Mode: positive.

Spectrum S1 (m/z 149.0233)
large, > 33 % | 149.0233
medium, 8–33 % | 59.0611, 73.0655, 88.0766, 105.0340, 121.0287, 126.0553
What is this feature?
Ion formula probably C8H5O3+. May be an in-source fragment. Eluted at 22.7 min. Energy setting: 35.

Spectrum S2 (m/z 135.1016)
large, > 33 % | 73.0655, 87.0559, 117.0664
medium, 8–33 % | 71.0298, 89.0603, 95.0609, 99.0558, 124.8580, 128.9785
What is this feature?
C6H15O3+; most likely C6H14O3 as [M+H]+. No structure assigned. Much of the strong signal is not assigned to this ion. Eluted at 22.8 min. Energy setting: 35.

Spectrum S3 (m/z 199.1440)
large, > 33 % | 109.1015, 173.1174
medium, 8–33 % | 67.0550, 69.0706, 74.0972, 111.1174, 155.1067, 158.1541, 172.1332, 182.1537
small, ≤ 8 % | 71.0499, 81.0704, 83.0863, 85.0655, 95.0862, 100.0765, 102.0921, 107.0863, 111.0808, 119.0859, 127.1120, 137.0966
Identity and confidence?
Ion formula C10H19N2O2+; adduct and structure open. Estimated probability 0.96. Eluted at 22.9 min. Energy setting: 35.
Fragment ions: 67.0550 C5H7+; 69.0706 C5H9+; 71.0499 C4H7O+; 74.0972 C4H12N+; 81.0704 C6H9+; 83.0863 C6H11+; 85.0655 C5H9O+; 95.0862 C7H11+; 100.0765 C5H10NO+ (loss of C5H9NO); 109.1015 C8H13+ (loss of C2H6N2O2); 111.1174 C8H15+ (loss of C2H4N2O2); 119.0859 C9H11+ (loss of CH8N2O2); 127.1120 C8H15O+ (loss of C2H4N2O); 137.0966 C9H13O+ (loss of CH6N2O); 155.1067 C9H15O2+ (loss of CH4N2); 172.1332 C9H18NO2+ (loss of HCN)

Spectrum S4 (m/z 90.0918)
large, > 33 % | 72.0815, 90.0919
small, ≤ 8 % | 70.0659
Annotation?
[M+H]+ of C4H11NO; a weak lead is Dimethylethanolamine, CN(C)CCO or something close to it. Estimated probability 0.52. Eluted at 22.9 min. Energy setting: 35.
Fragment ions: 72.0815 C4H10N+ (loss of H2O); 90.0919 precursor
Structure candidates for C4H11NO [M+H]+, most likely first: Dimethylethanolamine, CN(C)CCO, p=23%; none of these, p=77%

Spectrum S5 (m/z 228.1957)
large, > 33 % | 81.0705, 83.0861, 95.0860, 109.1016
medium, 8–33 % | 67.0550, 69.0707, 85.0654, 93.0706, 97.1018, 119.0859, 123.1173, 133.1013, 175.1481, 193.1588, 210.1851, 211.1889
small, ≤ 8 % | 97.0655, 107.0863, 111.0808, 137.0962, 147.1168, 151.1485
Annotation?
C13H26NO2+; most likely C13H25NO2 as [M+H]+. No structure assigned. A better scan would help confirm this. Estimated probability 0.80. Eluted at 23.0 min. Energy setting: 35.
Fragment ions: 67.0550 C5H7+; 69.0707 C5H9+; 81.0705 C6H9+; 83.0861 C6H11+; 85.0654 C5H9O+; 93.0706 C7H9+; 95.0860 C7H11+; 97.0655 C6H9O+; 97.1018 C7H13+; 107.0863 C8H11+; 109.1016 C8H13+; 111.0808 C7H11O+; 119.0859 C9H11+; 123.1173 C9H15+; 133.1013 C10H13+ (loss of C3H13NO2); 147.1168 C11H15+ (loss of C2H11NO2); 151.1485 C11H19+ (loss of C2H7NO2); 175.1481 C13H19+ (loss of 2 H2O + NH3); 193.1588 C13H21O+ (loss of H2O + NH3); 210.1851 C13H24NO+ (loss of H2O)

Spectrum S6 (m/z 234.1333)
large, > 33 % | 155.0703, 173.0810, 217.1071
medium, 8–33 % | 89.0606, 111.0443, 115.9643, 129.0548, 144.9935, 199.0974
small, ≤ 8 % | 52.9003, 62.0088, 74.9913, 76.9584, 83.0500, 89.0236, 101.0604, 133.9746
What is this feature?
[M+NH4]+ of C10H16O5, probably Lactone G (AA-DEG), O=C1CCCCC(=O)OCCOCCO1. Estimated probability 0.84. Eluted at 23.0 min. Energy setting: 35.
Fragment ions: 89.0606 C4H9O2+; 101.0604 C5H9O2+; 111.0443 C6H7O2+; 129.0548 C6H9O3+; 155.0703 C8H11O3+ (loss of C2H9NO2); 173.0810 C8H13O4+ (loss of C2H7NO); 199.0974 C10H15O4+ (loss of H2O + NH3); 217.1071 C10H17O5+ (loss of NH3)
Structure candidates for C10H16O5 [M+NH4]+, most likely first: Lactone G (AA-DEG), O=C1CCCCC(=O)OCCOCCO1, p=84%; none of these, p=16%

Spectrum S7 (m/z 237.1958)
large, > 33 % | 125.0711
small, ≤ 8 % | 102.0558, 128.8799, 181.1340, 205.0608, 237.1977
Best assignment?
C14H25N2O+; most likely C14H24N2O as [M+H]+. No structure assigned. A better scan would help confirm this. Estimated probability 0.91. Eluted at 23.1 min. Energy setting: 35.
Fragment ions: 125.0711 C6H9N2O+; 237.1977 precursor

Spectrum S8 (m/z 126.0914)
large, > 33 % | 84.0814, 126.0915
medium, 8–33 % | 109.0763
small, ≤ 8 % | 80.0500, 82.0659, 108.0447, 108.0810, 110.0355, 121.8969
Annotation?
Ion formula probably C7H12NO+. Estimated probability 0.85. The spectrum may be mixed. Eluted at 23.2 min. Energy setting: 35.
Fragment ions: 82.0659 C5H8N+ (loss of C2H4O); 84.0814 C5H10N+ (loss of C2H2O); 126.0915 precursor

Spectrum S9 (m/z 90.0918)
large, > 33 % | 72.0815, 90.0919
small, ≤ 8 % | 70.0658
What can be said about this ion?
[M+H]+ of C4H11NO; a weak lead is Dimethylethanolamine, CN(C)CCO or something close to it. Estimated probability 0.52. Eluted at 23.3 min. Energy setting: 35.
Fragment ions: 72.0815 C4H10N+ (loss of H2O); 90.0919 precursor
Structure candidates for C4H11NO [M+H]+, most likely first: Dimethylethanolamine, CN(C)CCO, p=23%; none of these, p=77%

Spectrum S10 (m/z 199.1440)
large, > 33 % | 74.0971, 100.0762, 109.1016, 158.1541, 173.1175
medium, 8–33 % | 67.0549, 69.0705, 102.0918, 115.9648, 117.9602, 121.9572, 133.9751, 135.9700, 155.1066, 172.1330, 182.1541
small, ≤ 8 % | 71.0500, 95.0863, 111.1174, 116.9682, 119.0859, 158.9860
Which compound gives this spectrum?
Ion formula C10H19N2O2+; adduct and structure open. Estimated probability 0.96. The spectrum may be mixed. Eluted at 23.3 min. Energy setting: 35.
Fragment ions: 67.0549 C5H7+; 69.0705 C5H9+; 71.0500 C4H7O+; 74.0971 C4H12N+; 95.0863 C7H11+; 100.0762 C5H10NO+ (loss of C5H9NO); 102.0918 C5H12NO+ (loss of C5H7NO); 109.1016 C8H13+ (loss of C2H6N2O2); 111.1174 C8H15+ (loss of C2H4N2O2); 119.0859 C9H11+ (loss of CH8N2O2); 155.1066 C9H15O2+ (loss of CH4N2); 172.1330 C9H18NO2+ (loss of HCN)

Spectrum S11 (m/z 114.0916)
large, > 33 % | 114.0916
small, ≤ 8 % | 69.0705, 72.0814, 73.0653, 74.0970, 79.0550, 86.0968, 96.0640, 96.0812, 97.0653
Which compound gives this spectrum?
Tentatively Caprolactam, OC1=NCCCCC1 (C6H11NO, [M+H]+). Estimated probability 0.69. Eluted at 23.3 min. Energy setting: 35.
Fragment ions: 69.0705 C5H9+ (loss of CH3NO); 72.0814 C4H10N+ (loss of C2H2O); 73.0653 C4H9O+ (loss of C2H3N); 79.0550 C6H7+ (loss of H2O + NH3); 86.0968 C5H12N+ (loss of CO); 96.0812 C6H10N+ (loss of H2O); 97.0653 C6H9O+ (loss of NH3); 114.0916 precursor
Structure candidates for C6H11NO [M+H]+, most likely first: Caprolactam, OC1=NCCCCC1, p=69%; none of these, p=31%

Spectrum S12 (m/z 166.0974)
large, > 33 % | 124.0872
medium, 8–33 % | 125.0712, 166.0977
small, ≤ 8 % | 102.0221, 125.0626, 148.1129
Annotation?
Ion formula probably C8H12N3O+. Estimated probability 0.51. The spectrum may be mixed. Eluted at 23.3 min. Energy setting: 35.
Fragment ions: 124.0872 C6H10N3+ (loss of C2H2O); 125.0712 C6H9N2O+ (loss of C2H3N); 166.0977 precursor

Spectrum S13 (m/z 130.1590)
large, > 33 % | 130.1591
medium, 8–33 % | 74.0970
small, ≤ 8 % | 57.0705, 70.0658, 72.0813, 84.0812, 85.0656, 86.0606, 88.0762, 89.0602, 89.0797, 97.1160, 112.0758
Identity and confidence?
Ion formula C8H20N+; adduct and structure open. Eluted at 23.4 min. Energy setting: 35.

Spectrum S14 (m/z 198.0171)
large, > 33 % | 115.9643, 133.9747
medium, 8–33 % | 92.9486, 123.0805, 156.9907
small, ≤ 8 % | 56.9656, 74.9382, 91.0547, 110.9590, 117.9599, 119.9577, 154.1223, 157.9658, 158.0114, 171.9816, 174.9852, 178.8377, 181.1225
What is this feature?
Reads as inorganic or metal-containing ion. Estimated probability 0.80. Eluted at 23.5 min. Energy setting: 35.

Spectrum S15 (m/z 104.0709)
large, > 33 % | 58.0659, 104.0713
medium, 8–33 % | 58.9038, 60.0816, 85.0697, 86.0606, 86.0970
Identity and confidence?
C4H10NO2+; most likely C4H9NO2 as [M+H]+. No structure assigned. Estimated probability 0.71. Eluted at 23.7 min. Energy setting: 35.
Fragment ions: 58.0659 C3H8N+ (loss of CH2O2); 60.0816 C3H10N+ (loss of CO2); 86.0606 C4H8NO+ (loss of H2O); 104.0713 precursor

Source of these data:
Run details: a blank or control run
MassIVE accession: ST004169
